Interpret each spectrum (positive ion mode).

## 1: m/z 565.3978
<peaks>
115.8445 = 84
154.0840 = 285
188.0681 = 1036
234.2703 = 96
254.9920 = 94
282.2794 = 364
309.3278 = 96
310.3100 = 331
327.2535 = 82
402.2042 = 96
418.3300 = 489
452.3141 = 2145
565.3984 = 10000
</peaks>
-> Candidate ion formulas, none certain: C28H58N2O7P+ (78% of fragment height). Elutes at 348 s.

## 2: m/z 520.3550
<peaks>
251.0466 = 4653 C12H12O4P+
307.1088 = 5811 C16H20O4P+
363.1721 = 10000 C20H28O4P+ (C10H23N lost)
419.2351 = 5269 C24H36O4P+ (C6H15N lost)
475.2965 = 2397 C28H44O4P+ (C2H7N lost)
520.3526 = 843 C30H51NO4P+ precursor
</peaks>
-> [M+NH4]+ of C30H47O4P; best candidate, uncertain: bis(2,4-ditert-butylphenyl) ethyl phosphate, CCOP(=O)(Oc1ccc(C(C)(C)C)cc1C(C)(C)C)Oc1ccc(C(C)(C)C)cc1C(C)(C)C. Elutes at 350 s.
Ranked candidates for C30H47O4P [M+NH4]+: bis(2,4-ditert-butylphenyl) ethyl phosphate, CCOP(=O)(Oc1ccc(C(C)(C)C)cc1C(C)(C)C)Oc1ccc(C(C)(C)C)cc1C(C)(C)C 0.65; other 0.35

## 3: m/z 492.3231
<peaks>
89.0596 = 141
251.0466 = 4756 C12H12O4P+
307.1086 = 5913 C16H20O4P+ (C12H27N lost)
363.1721 = 10000 C20H28O4P+ (C8H19N lost)
419.2345 = 3579 C24H36O4P+ (C4H11N lost)
475.2970 = 1279 C28H44O4P+ (NH3 lost)
</peaks>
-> [M+NH4]+ of C28H43O4P; best candidate, uncertain: bis(2,4-ditert-butylphenyl) hydrogen phosphate, CC(C)(C)c1ccc(OP(=O)(O)Oc2ccc(C(C)(C)C)cc2C(C)(C)C)c(C(C)(C)C)c1. Elutes at 350 s.
Ranked candidates for C28H43O4P [M+NH4]+: bis(2,4-ditert-butylphenyl) hydrogen phosphate, CC(C)(C)c1ccc(OP(=O)(O)Oc2ccc(C(C)(C)C)cc2C(C)(C)C)c(C(C)(C)C)c1 0.64; bis(2,6-ditert-butylphenyl) hydrogen phosphate, CC(C)(C)c1cccc(C(C)(C)C)c1OP(=O)(O)Oc1c(C(C)(C)C)cccc1C(C)(C)C 0.04; bis(3,5-ditert-butylphenyl) hydrogen phosphate, CC(C)(C)c1cc(OP(=O)(O)Oc2cc(C(C)(C)C)cc(C(C)(C)C)c2)cc(C(C)(C)C)c1 0.03; other 0.29

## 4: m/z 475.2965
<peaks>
251.0466 = 7764 C12H12O4P+
307.1087 = 6455 C16H20O4P+ (C12H24 lost)
363.1721 = 10000 C20H28O4P+ (C8H16 lost)
419.2343 = 1533 C24H36O4P+ (C4H8 lost)
</peaks>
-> [M+H]+ of C28H43O4P; best candidate, uncertain: bis(2,4-ditert-butylphenyl) hydrogen phosphate, CC(C)(C)c1ccc(OP(=O)(O)Oc2ccc(C(C)(C)C)cc2C(C)(C)C)c(C(C)(C)C)c1. Elutes at 351 s.
Ranked candidates for C28H43O4P [M+H]+: bis(2,4-ditert-butylphenyl) hydrogen phosphate, CC(C)(C)c1ccc(OP(=O)(O)Oc2ccc(C(C)(C)C)cc2C(C)(C)C)c(C(C)(C)C)c1 0.59; other 0.41

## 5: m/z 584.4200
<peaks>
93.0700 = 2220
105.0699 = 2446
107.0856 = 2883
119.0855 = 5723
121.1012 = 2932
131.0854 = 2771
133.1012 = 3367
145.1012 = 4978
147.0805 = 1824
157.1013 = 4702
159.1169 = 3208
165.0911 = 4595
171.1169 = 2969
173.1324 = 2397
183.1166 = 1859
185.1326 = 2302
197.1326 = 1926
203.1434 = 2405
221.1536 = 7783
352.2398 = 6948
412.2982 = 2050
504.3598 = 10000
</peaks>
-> By mass alone: 173.1324 C13H17+, 171.1169 C13H15+, 159.1169 C12H15+, 157.1013 C12H13+, 145.1012 C11H13+, 133.1012 C10H13+, 131.0854 C10H11+, 121.1012 C9H13+, 119.0855 C9H11+, 107.0856 C8H11+, 105.0699 C8H9+, 93.0700 C7H9+. Elutes at 352 s.

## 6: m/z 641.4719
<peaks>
107.0855 = 166
188.1431 = 151
189.1279 = 1056 C13H17O+
190.1588 = 218
191.1443 = 153
207.1378 = 696 C13H19O2+
216.1386 = 2294 C14H18NO+
217.1221 = 474 C14H17O2+
218.1532 = 417 C14H20NO+
234.1486 = 2639 C14H20NO2+
235.1329 = 1542 C14H19O3+
244.1328 = 1350 C15H18NO2+
253.1436 = 735 C14H21O4+
262.1438 = 2172 C15H20NO3+
280.1540 = 10000 C15H22NO4+
298.1645 = 6914 C15H24NO5+
322.1658 = 454 C17H24NO5+
340.1756 = 617 C17H26NO6+
410.2900 = 1265 C23H40NO5+
447.3488 = 227
477.3164 = 263
541.7010 = 148
</peaks>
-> Best ion formula, uncertain: C35H65N2O8+. Elutes at 352 s.

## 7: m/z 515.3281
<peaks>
175.8395 = 540
197.0359 = 587 C9H10O3P+
291.0779 = 3638 C15H16O4P+
347.1407 = 4622 C19H24O4P+ (C12H24 lost)
403.2034 = 10000 C23H32O4P+ (C8H16 lost)
459.2674 = 4929 C27H40O4P+ (C4H8 lost)
515.3283 = 763 C31H48O4P+ precursor
</peaks>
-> Likely formula C31H47O4P ([M+H]+, ion C31H48O4P+). Elutes at 353 s.

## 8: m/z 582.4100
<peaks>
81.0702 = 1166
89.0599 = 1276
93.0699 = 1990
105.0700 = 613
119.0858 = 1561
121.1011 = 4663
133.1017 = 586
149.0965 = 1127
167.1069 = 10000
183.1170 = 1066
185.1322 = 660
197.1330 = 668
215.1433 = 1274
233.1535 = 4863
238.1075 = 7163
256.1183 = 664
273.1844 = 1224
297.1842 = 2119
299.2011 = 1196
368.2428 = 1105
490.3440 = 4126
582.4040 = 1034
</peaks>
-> By mass alone: 149.0965 C10H13O+, 133.1017 C10H13+, 121.1011 C9H13+, 119.0858 C9H11+, 105.0700 C8H9+, 93.0699 C7H9+, 89.0599 C4H9O2+, 81.0702 C6H9+. Candidate ion formulas, none certain: C31H56N3O7+ (93% of fragment height); C29H61NO8P+ (96% of fragment height). Elutes at 355 s.

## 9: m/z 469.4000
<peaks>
95.0852 = 496 C7H11+
124.1210 = 432
136.1120 = 2705 C9H14N+
150.0907 = 684 C9H12NO+
155.1063 = 701 C9H15O2+
162.0883 = 494
164.1071 = 1877 C10H14NO+
168.1016 = 750 C9H14NO2+
182.1180 = 1786 C10H16NO2+
185.1374 = 420
192.1010 = 671 C11H14NO2+
200.1271 = 555 C10H18NO3+
210.1129 = 7593 C11H16NO3+
221.0869 = 438
224.1735 = 409
228.1232 = 10000 C11H18NO4+
288.7689 = 447
300.7838 = 531
312.2969 = 775
369.3571 = 906
</peaks>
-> Best ion formula, uncertain: C27H53N2O4+. This ion alone may not settle the call. Elutes at 356 s.

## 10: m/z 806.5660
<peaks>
79.0542 = 100
81.0700 = 1013 C6H9+
83.0857 = 459 C6H11+
86.0965 = 3889 C5H12N+
93.0700 = 341
95.0857 = 914 C7H11+
97.1013 = 286
107.0852 = 168
109.1010 = 406 C8H13+
111.1166 = 117
121.1011 = 356
123.1163 = 102
135.1169 = 180
146.9818 = 10000 C2H5NaO4P+
465.2353 = 163
467.2566 = 119
601.5201 = 1339
623.5015 = 5972
747.4934 = 3718 C41H73NaO8P+ (C3H9N lost)
806.5676 = 3018 C44H82NNaO8P+ precursor
</peaks>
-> Likely formula C44H82NO8P ([M+Na]+, ion C44H82NNaO8P+). Elutes at 358 s.

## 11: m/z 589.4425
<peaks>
84.8721 = 218
195.0975 = 332
235.1310 = 481 C12H20NaO3+
274.8089 = 243
312.2108 = 242
329.8457 = 246
333.2034 = 2720 C18H30NaO4+
335.2173 = 1692 C18H32NaO4+
376.8552 = 234
484.6851 = 245
589.4448 = 10000 C34H62NaO6+ precursor
</peaks>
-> Best ion formula, uncertain: C34H62NaO6+. Elutes at 359 s.

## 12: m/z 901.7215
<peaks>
81.0699 = 1730 C6H9+
95.0854 = 1104 C7H11+
109.1011 = 409 C8H13+
398.6675 = 302
599.5011 = 489
602.5134 = 1244
621.4828 = 1693 C39H66NaO4+
730.4003 = 387
901.7278 = 10000 C57H98NaO6+ precursor
</peaks>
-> Best ion formula, uncertain: C57H98NaO6+. Elutes at 361 s.

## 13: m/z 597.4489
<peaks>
301.2134 = 3508 C18H30NaO2+
319.2244 = 10000 C18H32NaO3+
331.0996 = 195
597.4478 = 2603 C36H62NaO5+ precursor
</peaks>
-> Best ion formula, uncertain: C36H62NaO5+. Elutes at 362 s.
Ranked candidates for C36H62O5 [M+Na]+: CCCCCCCCCCCCCCCC(=O)OCCCCCC=CCC1OC1CC=CCC=CCCCC(=O)O (in silico) 0.10; other 0.90

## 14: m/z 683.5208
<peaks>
168.1014 = 153
188.1434 = 133
189.1270 = 254
216.1385 = 1218 C14H18NO+
217.1237 = 527
218.1548 = 196
234.1487 = 1052 C14H20NO2+
235.1329 = 119
244.1329 = 2415 C15H18NO2+
262.1436 = 1915 C15H20NO3+
263.1272 = 125
266.1365 = 124
272.1280 = 664 C16H18NO3+
280.1542 = 861 C15H22NO4+
290.1384 = 2399 C16H20NO4+
301.1616 = 129
308.1485 = 10000 C16H22NO5+
326.1588 = 510 C16H24NO6+
364.2092 = 1113
382.2204 = 450 C20H32NO6+
482.8583 = 124
647.4849 = 145
</peaks>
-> Best ion formula, uncertain: C38H71N2O8+. Elutes at 364 s.

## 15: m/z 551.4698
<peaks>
79.0543 = 2369 C6H7+
81.0700 = 6216 C6H9+
83.0857 = 3821 C6H11+
85.1015 = 1395 C6H13+
91.0543 = 2152 C7H7+
93.0701 = 4709 C7H9+
95.0855 = 6069 C7H11+
97.1011 = 2703 C7H13+
107.0853 = 2242 C8H11+
109.1011 = 4199 C8H13+
111.0802 = 3196 C7H11O+
121.1011 = 2905 C9H13+
133.1012 = 2859 C10H13+
135.1171 = 1388 C10H15+
147.1168 = 2690 C11H15+
149.1321 = 2607 C11H17+
151.1118 = 1219 C10H15O+
177.1276 = 4502 C12H17O+
195.1377 = 1390 C12H19O2+
239.2368 = 3247 C16H31O+
277.2158 = 10000 C18H29O2+
295.2259 = 3708 C18H31O3+
</peaks>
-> Best ion formula, uncertain: C34H63O5+. Elutes at 365 s.

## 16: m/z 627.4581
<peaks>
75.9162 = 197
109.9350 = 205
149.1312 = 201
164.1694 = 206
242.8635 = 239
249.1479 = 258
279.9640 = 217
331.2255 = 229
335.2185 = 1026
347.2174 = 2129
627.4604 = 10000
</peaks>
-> Candidate ion formulas, none certain: C34H63N2O8+ (56% of fragment height). Elutes at 365 s.

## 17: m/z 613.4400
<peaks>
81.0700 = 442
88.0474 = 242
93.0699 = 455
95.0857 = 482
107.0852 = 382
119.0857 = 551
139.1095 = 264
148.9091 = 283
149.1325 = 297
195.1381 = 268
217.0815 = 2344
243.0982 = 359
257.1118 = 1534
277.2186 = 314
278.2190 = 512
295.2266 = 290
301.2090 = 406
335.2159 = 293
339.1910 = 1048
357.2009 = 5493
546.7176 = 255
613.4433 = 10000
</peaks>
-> By mass alone: 149.1325 C11H17+, 119.0857 C9H11+, 107.0852 C8H11+, 95.0857 C7H11+, 93.0699 C7H9+, 81.0700 C6H9+. Elutes at 366 s.

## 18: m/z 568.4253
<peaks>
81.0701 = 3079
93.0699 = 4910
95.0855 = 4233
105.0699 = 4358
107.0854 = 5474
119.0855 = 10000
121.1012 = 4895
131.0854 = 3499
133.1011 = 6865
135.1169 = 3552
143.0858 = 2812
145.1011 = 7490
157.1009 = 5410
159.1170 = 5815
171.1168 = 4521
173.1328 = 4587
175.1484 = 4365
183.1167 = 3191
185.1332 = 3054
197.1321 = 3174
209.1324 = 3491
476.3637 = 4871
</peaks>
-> Best ion formula, uncertain: C40H55O2+. The selected precursor is its M+1 isotope peak. Elutes at 366 s.

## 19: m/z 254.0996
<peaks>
86.0603 = 163
87.0441 = 5132 C4H7O2+ (C6H10NNaO3 lost)
172.0968 = 10000 C8H14NO3+ (C2H3NaO2 lost)
186.1128 = 279
194.0784 = 562 C8H13NNaO3+ (C2H4O2 lost)
254.0993 = 1241 C10H17NNaO5+ precursor
</peaks>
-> [M+Na]+ of C10H17NO5; best candidate, uncertain: 2-[acetyl(2-acetyloxyethyl)amino]ethyl acetate, CC(=O)OCCN(CCOC(C)=O)C(C)=O. Class: Carboxylic acids and derivatives. Elutes at 367 s.
Ranked candidates for C10H17NO5 [M+Na]+: 2-[acetyl(2-acetyloxyethyl)amino]ethyl acetate, CC(=O)OCCN(CCOC(C)=O)C(C)=O 0.65; other 0.35

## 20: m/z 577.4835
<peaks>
79.0545 = 3345 C6H7+
81.0700 = 8091 C6H9+
83.0855 = 3442 C6H11+
93.0701 = 5200 C7H9+
95.0855 = 7959 C7H11+
97.1014 = 2827 C7H13+
107.0856 = 3823 C8H11+
109.1012 = 6348 C8H13+
111.0807 = 3435 C7H11O+
121.1012 = 4839 C9H13+
133.1013 = 2274 C10H13+
135.1166 = 4009 C10H15+
147.1171 = 2649 C11H15+
149.1324 = 4402 C11H17+
165.1274 = 2035 C11H17O+
173.1173 = 2201 C9H17O3+
177.1276 = 2615 C12H17O+
195.1384 = 2083 C12H19O2+
265.2514 = 4668 C18H33O+
277.2160 = 10000 C18H29O2+
295.2272 = 2288 C18H31O3+
447.3474 = 2141 C28H47O4+ (C8H18O lost)
</peaks>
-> Best ion formula, uncertain: C36H65O5+. A better scan would help confirm this. Elutes at 368 s.

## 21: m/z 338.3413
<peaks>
81.0700 = 3376 C6H9+
83.0856 = 5718 C6H11+
85.1013 = 1176 C6H13+
93.0698 = 1151 C7H9+
95.0855 = 3701 C7H11+
97.0648 = 1243 C6H9O+
97.1012 = 5444 C7H13+
100.0753 = 1709 C5H10NO+
107.0854 = 1765 C8H11+
109.1012 = 2401 C8H13+
111.0805 = 1406 C7H11O+
111.1168 = 2979 C8H15+
114.0913 = 2249 C6H12NO+
121.1012 = 2159 C9H13+
123.1168 = 1144 C9H15+
125.0960 = 1564 C8H13O+
135.1169 = 2827 C10H15+
149.1326 = 2456 C11H17+ (C11H27NO lost)
163.1479 = 1616 C12H19+ (C10H25NO lost)
303.3040 = 3652 C22H39+ (H2O + NH3 lost)
321.3148 = 4309 C22H41O+ (NH3 lost)
338.3416 = 10000 C22H44NO+ precursor
</peaks>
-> Likely formula C22H43NO ([M+H]+, ion C22H44NO+). Elutes at 370 s.

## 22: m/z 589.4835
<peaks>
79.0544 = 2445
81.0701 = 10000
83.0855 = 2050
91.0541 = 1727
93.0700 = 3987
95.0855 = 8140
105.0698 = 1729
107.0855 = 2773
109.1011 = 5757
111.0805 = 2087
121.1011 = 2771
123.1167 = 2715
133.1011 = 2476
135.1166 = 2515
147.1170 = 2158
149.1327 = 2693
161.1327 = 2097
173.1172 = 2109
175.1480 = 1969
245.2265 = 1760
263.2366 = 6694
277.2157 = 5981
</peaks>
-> Candidate ion formulas, none certain: C37H65O5+ (100% of fragment height). Under C37H65O5+: assigned ions: 277.2157 C18H29O2+, 263.2366 C18H31O+, 245.2265 C18H29+, 175.1480 C13H19+, 173.1172 C9H17O3+, 161.1327 C12H17+, 149.1327 C11H17+, 147.1170 C11H15+, 135.1166 C10H15+, 133.1011 C10H13+, 123.1167 C9H15+, 121.1011 C9H13+, 111.0805 C7H11O+, 109.1011 C8H13+, 107.0855 C8H11+, 105.0698 C8H9+, 95.0855 C7H11+, 93.0700 C7H9+, 91.0541 C7H7+, 83.0855 C6H11+, 81.0701 C6H9+, 79.0544 C6H7+. Elutes at 372 s.

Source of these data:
Sample origin: Zea mays, Bacillus subtilis
Instrument: Q-Exactive
Preparation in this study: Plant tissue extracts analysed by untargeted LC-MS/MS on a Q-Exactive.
Study design: Time-course metabolomics of sprouting corn seeds, roots and sprouts, comparing uninoculated controls with seeds treated with Bacillus subtilis (SRF) and a wild-type Bacillus strain (WT). The design samples four time points across plant tissues.
Material: seed
Time: time point T2
Dataset: Corn Time Laps II
